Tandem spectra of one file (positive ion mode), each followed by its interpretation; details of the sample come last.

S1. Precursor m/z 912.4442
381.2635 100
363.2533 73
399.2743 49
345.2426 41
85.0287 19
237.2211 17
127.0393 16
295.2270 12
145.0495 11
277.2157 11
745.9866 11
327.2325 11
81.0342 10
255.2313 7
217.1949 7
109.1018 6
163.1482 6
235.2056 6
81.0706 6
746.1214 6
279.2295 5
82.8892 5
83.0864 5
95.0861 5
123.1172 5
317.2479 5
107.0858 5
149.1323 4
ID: By mass alone: 163.1482 C12H19+, 127.0393 C6H7O3+, 109.1018 C8H13+, 95.0861 C7H11+, 85.0287 C4H5O2+. It comes off at 5.8 min.

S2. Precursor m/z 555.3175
555.3160 100 precursor
155.0105 45
313.2737 45 C19H37O3+
239.2377 7 C16H31O+
317.0641 6
95.0861 5 C7H11+
393.2372 4
109.1016 4 C8H13+
98.9846 3
81.0707 3 C6H9+
313.3076 3
537.2842 3
401.2923 3
480.0073 3
202.9461 2
448.3500 2
519.9420 2
109.0282 2 C6H5O2+
359.2125 2
187.9683 2
306.3462 2
ID: Tentative composition C29H47O10+. A better scan would help confirm this. Confidence 0.73. It comes off at 5.8 min.

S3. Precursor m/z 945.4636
945.4666 100 precursor
767.4190 59 C38H64NaO14+
765.4034 20 C38H62NaO14+
493.1530 4 C18H30NaO14+
621.3607 3 C32H54NaO10+
ID: C44H74NaO20+; most likely C44H74O20 as [M+Na]+. No structure assigned. Confidence 0.84. It comes off at 5.8 min.

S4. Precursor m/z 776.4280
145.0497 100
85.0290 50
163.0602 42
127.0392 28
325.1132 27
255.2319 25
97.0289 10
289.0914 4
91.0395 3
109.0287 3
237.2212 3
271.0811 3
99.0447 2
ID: By mass alone: 163.0602 C6H11O5+, 145.0497 C6H9O4+, 127.0392 C6H7O3+, 97.0289 C5H5O2+, 85.0290 C4H5O2+. Often a marker: 163.0602 (hexose oxonium); isomers are possible. It comes off at 5.6 min.

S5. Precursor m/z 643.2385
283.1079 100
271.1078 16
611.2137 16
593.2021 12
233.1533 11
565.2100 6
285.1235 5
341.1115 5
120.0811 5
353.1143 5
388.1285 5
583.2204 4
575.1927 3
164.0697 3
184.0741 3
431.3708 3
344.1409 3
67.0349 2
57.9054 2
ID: Tentative composition C31H40NaO13+. Another ion of the same compound would help confirm this. It comes off at 5.6 min.

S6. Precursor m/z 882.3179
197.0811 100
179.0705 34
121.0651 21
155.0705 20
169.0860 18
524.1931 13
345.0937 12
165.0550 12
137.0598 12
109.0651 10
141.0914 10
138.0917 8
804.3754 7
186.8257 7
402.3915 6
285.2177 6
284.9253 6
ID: By mass alone: 155.0705 C8H11O3+, 141.0914 C8H13O2+, 138.0917 C8H12NO+, 121.0651 C8H9O+, 109.0651 C7H9O+. It comes off at 5.6 min.

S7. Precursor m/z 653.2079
215.1068 100 C14H15O2+
173.0962 76 C12H13O+
233.1173 51 C14H17O3+
187.1120 43 C13H15O+
121.0652 26 C8H9O+
145.1015 21 C11H13+
133.0649 20 C9H9O+
205.1225 18 C13H17O2+
197.0961 16 C14H13O+
105.0704 11 C8H9+
143.0703 8 C7H11O3+
97.0652 6 C6H9O+
159.1170 5 C12H15+
107.0496 5 C7H7O+
159.0809 4 C11H11O+
337.1293 4 C17H21O7+
125.0598 4
70.0658 4
169.1010 3
256.1335 3
99.0446 2
93.0706 2
420.0880 2
413.4069 2
69.0342 2
ID: Tentative composition C30H37O16+. A better scan would help confirm this. Confidence 0.83. It comes off at 5.6 min.

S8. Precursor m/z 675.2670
301.1182 100 C16H17N2O4+
472.1524 20
204.0660 18 C11H10NO3+
319.1294 13 C16H19N2O5+
259.1062 10 C11H17NO6+•
504.1763 7 C27H26N3O7+
325.1199 6
657.2546 6 C35H37N4O9+ loss of H2O
357.1480 5
391.6564 4
425.0674 4 C25H13O7+
504.4743 4
166.0868 4
210.0520 4
204.0830 4
595.2346 4
140.0687 4
62.9751 4
504.5605 4
301.0874 4
138.0919 4
82.8840 3
ID: C35H39N4O10+; most likely C35H38N4O10 as [M+H]+. No structure assigned. A better scan would help confirm this. Confidence 0.84. It comes off at 5.7 min.

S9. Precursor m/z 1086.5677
85.0290 100 C4H5O2+
129.0548 79 C6H9O3+
293.1231 49 C12H21O8+
271.2422 43 C20H31+
239.0915 41 C12H15O5+
147.0653 38 C6H11O4+
111.0444 33 C6H7O2+
275.1127 22 C12H19O7+
109.1015 22 C8H13+
95.0861 20 C7H11+
83.0497 19 C5H7O+
257.1021 19 C12H17O6+
149.1326 19 C11H17+
81.0705 18 C6H9+
215.1796 18 C16H23+
119.0858 18 C9H11+
121.1013 17 C9H13+
153.0549 17 C8H9O3+
161.1326 16 C12H17+
163.1482 15 C12H19+
107.0860 15 C8H11+
135.1169 13 C10H15+
175.1483 13 C13H19+
159.1169 12 C12H15+
147.1170 12 C11H15+
201.1638 11 C15H21+
417.2997 11 C26H41O4+
309.1182 10 C12H21O9+
ID: Tentatively C=CC(C)(CCC=C(C)CCC=C(C)CCC=C(C)COC1OC(COC2OC(C)C(O)C(O)C2O)C(OC2OC(C)C(O)C(O)C2O)C(O)C1O)OC1OC(CO)C(OC2OC(C)C(O)C(O)C2O)C(O)C1O or a related isomer (C50H84O24, [M+NH4]+). Confidence 0.51. It comes off at 5.7 min.
Chance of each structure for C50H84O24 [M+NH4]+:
C=CC(C)(CCC=C(C)CCC=C(C)CCC=C(C)COC1OC(COC2OC(C)C(O)C(O)C2O)C(OC2OC(C)C(O)C(O)C2O)C(O)C1O)OC1OC(CO)C(OC2OC(C)C(O)C(O)C2O)C(O)C1O: 29%
not listed: 71%

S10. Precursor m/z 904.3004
904.2988 100 precursor
742.2452 79 C35H43NaO16+•
383.1117 32 C19H20NaO7+
545.1679 32
546.1776 21 C30H28NO9+
531.1478 18 C24H28NaO12+
367.0780 14
382.1003 13
369.0941 12 C18H18NaO7+
544.1563 9 C25H29NaO12+•
355.1074 9
371.2385 8 C27H31O+
259.9591 8
537.9922 8
455.4778 8
302.6974 7
529.1730 7 C18H34NaO16+
248.9379 7
150.8824 7
179.0153 7
ID: Tentative composition C44H51NNaO18+. Confidence 0.69. It comes off at 5.6 min.

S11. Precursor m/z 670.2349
215.1068 100 C14H15O2+
233.1174 68 C14H17O3+
173.0963 59 C12H13O+
187.1119 31 C13H15O+
205.1226 19 C13H17O2+
121.0650 18 C8H9O+
133.0652 15 C9H9O+
337.1287 11 C17H21O7+
145.1014 9 C11H13+
197.0962 9 C14H13O+
355.1372 9
143.0704 8 C7H11O3+
105.0703 8 C8H9+
125.0602 6 C7H9O2+
159.1171 6 C12H15+
97.0655 4
107.0494 3
499.1827 3
161.0959 3
481.1734 2
169.1011 2
251.1292 2
99.0445 2
319.1210 2
ID: Tentative composition C30H40NO16+. Confidence 0.62. It comes off at 5.6 min.

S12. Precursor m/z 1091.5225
1091.5251 100 precursor
767.4187 39 C38H64NaO14+
765.4030 11 C38H62NaO14+
493.1533 2 C18H30NaO14+
621.3652 2 C34H53O10+
347.0965 1
945.4658 1
ID: Tentatively C=CC(C)(CCC=C(C)CCC=C(C)CCC=C(C)COC1OC(COC2OC(C)C(O)C(O)C2O)C(OC2OC(C)C(O)C(O)C2O)C(O)C1O)OC1OC(CO)C(OC2OC(C)C(O)C(O)C2O)C(O)C1O or a related isomer (C50H84O24, [M+Na]+). Confidence 0.50. It comes off at 5.7 min.
Chance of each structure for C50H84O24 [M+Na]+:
C=CC(C)(CCC=C(C)CCC=C(C)CCC=C(C)COC1OC(COC2OC(C)C(O)C(O)C2O)C(OC2OC(C)C(O)C(O)C2O)C(O)C1O)OC1OC(CO)C(OC2OC(C)C(O)C(O)C2O)C(O)C1O: 36%
not listed: 64%

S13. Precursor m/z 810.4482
145.0496 100 C6H9O4+
85.0290 82 C4H5O2+
271.2422 74 C20H31+
95.0861 39 C7H11+
109.1015 39 C8H13+
127.0393 39 C6H7O3+
149.1327 36 C11H17+
215.1797 35 C16H23+
163.0601 34 C6H11O5+
121.1014 33 C9H13+
161.1325 32 C12H17+
163.1483 32 C12H19+
81.0705 31 C6H9+
107.0859 29 C8H11+
119.0858 26 C9H11+
175.1484 24 C13H19+
135.1170 22 C10H15+
147.1167 21 C11H15+
159.1167 18 C12H15+
189.1638 18 C14H21+
177.1640 18 C13H21+
201.1643 18 C15H21+
123.1171 17 C9H15+
97.0291 17 C5H5O2+
93.0704 13 C7H9+
105.0704 13 C8H9+
325.1138 12 C12H21O10+
187.1483 10 C14H19+
ID: Likely Lyciumoside II, C=CC(C)(CCC=C(C)CCC=C(C)CCC=C(C)COC1OC(CO)C(O)C(O)C1OC1OC(CO)C(O)C(O)C1O)OC1OC(CO)C(O)C(O)C1O or a close isomer (C38H64O17, [M+NH4]+). Confidence 0.71. It comes off at 5.7 min.

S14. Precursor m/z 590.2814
199.1330 100 C11H19O3+
139.1120 78 C9H15O+
157.1226 64 C9H17O2+
329.1599 64 C16H25O7+
325.1641 54 C17H25O6+
211.1695 45 C13H23O2+
383.2066 44 C20H31O7+
343.1756 31 C17H27O7+
127.0391 31 C6H7O3+
203.1279 28 C10H19O4+
181.1222 27 C11H17O2+
163.0753 25 C10H11O2+
239.1648 22 C14H23O3+
109.0288 22 C6H5O2+
311.1497 21 C16H23O6+
153.1274 21 C10H17O+
111.1172 14 C8H15+
361.1860 13 C17H29O8+
109.1015 11 C8H13+
307.1546 10 C17H23O5+
135.1172 10 C10H15+
81.0340 10 C5H5O+
97.1016 9 C7H13+
227.1271 9
93.0706 8 C7H9+
107.0864 8 C8H11+
401.2209 8
155.1076 7 C9H15O2+
ID: The ion is C27H44NO13+. A better scan would help confirm this. Confidence 0.94. It comes off at 5.6 min.

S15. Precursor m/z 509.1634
509.1635 100 precursor
465.1739 92 C21H30NaO10+ loss of CO2
423.1626 17 C19H28NaO9+ loss of C3H2O3
261.1105 9 C13H18NaO4+
343.1361 3
405.1504 3
ID: C22H30NaO12+; most likely C22H30O12 as [M+Na]+. No structure assigned. Confidence 0.87. It comes off at 5.6 min.

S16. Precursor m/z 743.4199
85.0290 100 C4H5O2+
129.0548 54 C6H9O3+
71.0499 50 C4H7O+
109.1016 25 C8H13+
271.2423 24 C20H31+
121.1015 19 C9H13+
95.0861 19 C7H11+
147.0653 17 C6H11O4+
417.3000 16 C26H41O4+
201.1640 16 C15H21+
119.0858 15 C9H11+
81.0705 15 C6H9+
161.1326 15 C12H17+
149.1326 15 C11H17+
107.0860 14 C8H11+
159.1169 14 C12H15+
111.0444 14 C6H7O2+
135.1170 13 C10H15+
163.1482 11 C12H19+
215.1797 11 C16H23+
123.1172 11 C9H15+
83.0498 11 C5H7O+
269.2266 10 C20H29+
147.1170 10 C11H15+
399.2904 10 C26H39O3+
173.1329 10 C13H17+
239.0913 10 C12H15O5+
175.1483 9 C13H19+
ID: C38H63O14+; most likely C38H62O14 as [M+H]+. No structure assigned. Class: Prenol lipids. Confidence 0.81. It comes off at 5.8 min.

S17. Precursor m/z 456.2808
145.0497 100 C6H9O4+
85.0290 96 C4H5O2+
133.0496 70 C5H9O4+
73.0291 64 C3H5O2+
97.0289 60 C5H5O2+
127.0392 52 C6H7O3+
115.0393 44 C5H7O3+
163.0601 36 C6H11O5+
69.0342 12 C4H5O+
241.0689 12
61.0292 11 C2H5O2+
259.0813 10
223.0600 9 C11H11O5+
57.0344 8 C3H5O+
109.0288 7 C6H5O2+
91.0394 6 C3H7O3+
150.0760 5 C5H12NO4+
103.0392 4
81.0341 3
55.0187 3
87.0448 3
99.0443 3
295.1028 3
217.0698 2
193.0501 2
199.0613 2
ID: Tentatively CCCCCCCCOC1OC(COC2OC(C)C(O)C(O)C2O)C(O)C(O)C1O or a related isomer (C20H38O10, [M+NH4]+). Confidence 0.52. It comes off at 5.7 min.

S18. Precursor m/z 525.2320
525.2312 100 precursor
345.0792 27 C12H18NaO10+
507.2210 18 C24H36NaO10+ loss of H2O
481.2410 16 C23H38NaO9+ loss of CO2
301.0901 8 C11H18NaO8+
463.2281 6
195.0652 2 C10H11O4+
439.2313 2 C21H36NaO8+ loss of C3H2O3
259.0805 2
289.0517 1
181.0491 1 C9H9O4+
489.2090 1
259.1672 1 C15H24NaO2+
196.0695 1
428.1501 1
108.9039 1
334.9301 1
70.0728 1
73.0938 1
ID: C24H38NaO11+; most likely C24H38O11 as [M+Na]+. No structure assigned. A better scan would help confirm this. Confidence 0.91. It comes off at 5.6 min.

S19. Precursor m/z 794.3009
197.0810 100 C10H13O4+
181.0860 96 C10H13O3+
314.1389 71 C18H20NO4+
105.0339 52 C7H5O+
329.1383 44 C19H21O5+
179.0703 42 C10H11O3+
177.0549 33 C10H9O3+
257.0809 32 C15H13O4+
165.0911 28 C10H13O2+
137.0599 18 C8H9O2+
249.0761 15 C13H13O5+
165.0550 13 C9H9O3+
155.0703 12 C8H11O3+
233.0811 11 C13H13O4+
301.1434 11 C18H21O4+
397.1282 11 C22H21O7+
85.0288 11 C4H5O2+
103.0397 11 C4H7O3+
229.0860 10 C14H13O3+
269.1169 10 C17H17O3+
191.0710 9 C11H11O3+
109.0288 9 C6H5O2+
127.0393 9 C6H7O3+
169.0859 9 C9H13O3+
275.0920 8 C15H15O5+
121.0653 8 C8H9O+
203.0699 6 C12H11O3+
207.0652 6 C11H11O4+
ID: Tentative composition C41H48NO15+. Confidence 0.59. It comes off at 5.7 min.

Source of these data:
Species named by the depositors: Viridiplantae
MS platform: Orbitrap Fusion
Study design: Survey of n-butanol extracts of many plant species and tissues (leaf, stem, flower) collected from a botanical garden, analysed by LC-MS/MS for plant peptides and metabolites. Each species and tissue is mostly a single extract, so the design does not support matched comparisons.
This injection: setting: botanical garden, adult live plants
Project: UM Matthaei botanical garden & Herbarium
